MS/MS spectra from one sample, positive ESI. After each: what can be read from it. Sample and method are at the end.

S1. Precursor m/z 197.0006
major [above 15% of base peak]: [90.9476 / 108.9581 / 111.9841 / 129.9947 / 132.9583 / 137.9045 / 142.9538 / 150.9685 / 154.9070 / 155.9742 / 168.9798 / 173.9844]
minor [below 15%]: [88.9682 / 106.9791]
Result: Reads as inorganic or metal-containing ion. (p = 0.80). Eluted at 1.4 min.

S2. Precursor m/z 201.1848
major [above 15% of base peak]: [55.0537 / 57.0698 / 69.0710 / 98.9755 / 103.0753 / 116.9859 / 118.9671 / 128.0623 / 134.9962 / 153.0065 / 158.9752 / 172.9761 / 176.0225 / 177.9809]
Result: Low-mass fragments fit 103.0753 C5H11O2+, 57.0698 C4H9+, 55.0537 C4H7+. Formula: undetermined. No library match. Eluted at 1.4 min.

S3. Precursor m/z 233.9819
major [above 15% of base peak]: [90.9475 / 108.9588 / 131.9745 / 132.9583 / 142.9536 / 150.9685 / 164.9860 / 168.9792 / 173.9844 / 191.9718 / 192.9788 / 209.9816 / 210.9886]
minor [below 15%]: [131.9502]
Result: Reads as inorganic or metal-containing ion. (p = 0.80). Eluted at 1.4 min.

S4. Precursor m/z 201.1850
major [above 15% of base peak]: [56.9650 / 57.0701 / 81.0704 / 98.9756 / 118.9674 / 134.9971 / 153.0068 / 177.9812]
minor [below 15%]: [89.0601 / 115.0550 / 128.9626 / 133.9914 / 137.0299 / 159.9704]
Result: Low-mass fragments fit 89.0601 C4H9O2+, 57.0701 C4H9+. Formula: undetermined. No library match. Eluted at 1.4 min.

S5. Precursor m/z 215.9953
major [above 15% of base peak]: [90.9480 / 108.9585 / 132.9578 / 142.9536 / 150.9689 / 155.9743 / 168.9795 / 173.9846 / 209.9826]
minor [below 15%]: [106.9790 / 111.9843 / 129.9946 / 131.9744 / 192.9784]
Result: Reads as inorganic or metal-containing ion. (p = 0.80). Eluted at 1.4 min.

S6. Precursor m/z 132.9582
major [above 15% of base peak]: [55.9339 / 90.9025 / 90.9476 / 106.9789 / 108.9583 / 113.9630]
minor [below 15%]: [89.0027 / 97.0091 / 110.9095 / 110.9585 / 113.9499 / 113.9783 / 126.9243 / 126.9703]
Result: Reads as inorganic or metal-containing ion. (p = 0.65). Eluted at 1.4 min.

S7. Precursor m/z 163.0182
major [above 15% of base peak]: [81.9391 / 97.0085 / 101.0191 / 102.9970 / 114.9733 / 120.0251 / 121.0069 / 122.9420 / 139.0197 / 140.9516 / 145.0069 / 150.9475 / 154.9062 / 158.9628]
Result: Mass differences fit C2H4O2 to 102.9970. Formula: undetermined. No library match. Eluted at 1.5 min.

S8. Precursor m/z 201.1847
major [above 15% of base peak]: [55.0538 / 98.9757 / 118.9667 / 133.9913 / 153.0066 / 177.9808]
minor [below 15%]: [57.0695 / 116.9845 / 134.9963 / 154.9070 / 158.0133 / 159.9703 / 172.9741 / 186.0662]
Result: Low-mass fragments fit 57.0695 C4H9+, 55.0538 C4H7+. Formula: undetermined. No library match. Eluted at 1.4 min.

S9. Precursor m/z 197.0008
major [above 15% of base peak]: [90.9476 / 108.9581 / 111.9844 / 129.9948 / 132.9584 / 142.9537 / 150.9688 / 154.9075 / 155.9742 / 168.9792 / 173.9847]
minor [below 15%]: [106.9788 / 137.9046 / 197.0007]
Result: Reads as inorganic or metal-containing ion. (p = 0.80). Eluted at 1.4 min.

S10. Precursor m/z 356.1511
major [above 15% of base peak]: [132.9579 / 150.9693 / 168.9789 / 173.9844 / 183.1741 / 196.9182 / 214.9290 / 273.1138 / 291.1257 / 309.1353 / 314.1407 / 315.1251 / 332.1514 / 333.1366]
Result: Likely iron adduct ion: FeC16H30NO4+. (p = 0.85). Eluted at 1.5 min.

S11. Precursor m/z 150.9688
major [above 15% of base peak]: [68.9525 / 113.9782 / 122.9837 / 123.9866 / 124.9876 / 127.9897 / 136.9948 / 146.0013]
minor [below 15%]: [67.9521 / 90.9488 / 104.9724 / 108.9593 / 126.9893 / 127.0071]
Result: Reads as inorganic or metal-containing ion. (p = 0.80). Eluted at 1.4 min.

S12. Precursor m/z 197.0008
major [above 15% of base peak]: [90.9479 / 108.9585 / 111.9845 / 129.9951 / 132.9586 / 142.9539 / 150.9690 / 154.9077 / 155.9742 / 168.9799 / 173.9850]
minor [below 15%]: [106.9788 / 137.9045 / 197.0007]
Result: Reads as inorganic or metal-containing ion. (p = 0.80). Eluted at 1.4 min.

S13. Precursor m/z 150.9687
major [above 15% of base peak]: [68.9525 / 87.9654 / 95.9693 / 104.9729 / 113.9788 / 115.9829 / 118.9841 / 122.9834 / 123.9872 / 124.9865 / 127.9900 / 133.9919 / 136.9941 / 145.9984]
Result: Reads as inorganic or metal-containing ion. (p = 0.80). Eluted at 1.5 min.

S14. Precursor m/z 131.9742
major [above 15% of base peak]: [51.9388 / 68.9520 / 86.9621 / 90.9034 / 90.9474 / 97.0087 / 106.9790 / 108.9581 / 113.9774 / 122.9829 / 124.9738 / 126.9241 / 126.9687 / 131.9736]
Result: Reads as inorganic or metal-containing ion. (p = 0.65). Eluted at 1.4 min.

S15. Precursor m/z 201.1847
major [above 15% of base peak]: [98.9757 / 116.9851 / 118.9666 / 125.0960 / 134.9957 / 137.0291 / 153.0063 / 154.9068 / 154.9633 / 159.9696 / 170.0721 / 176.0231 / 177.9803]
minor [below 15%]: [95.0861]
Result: Formula: undetermined. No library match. Eluted at 1.5 min.

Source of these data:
Organism or sample type: Stereospermum acuminatissimum
Study design: Dereplication of iridoid-type compounds in an extract of Stereospermum acuminatissimum using GNPS molecular networking.
Project: extraction of irridoids from stereospermum genus.
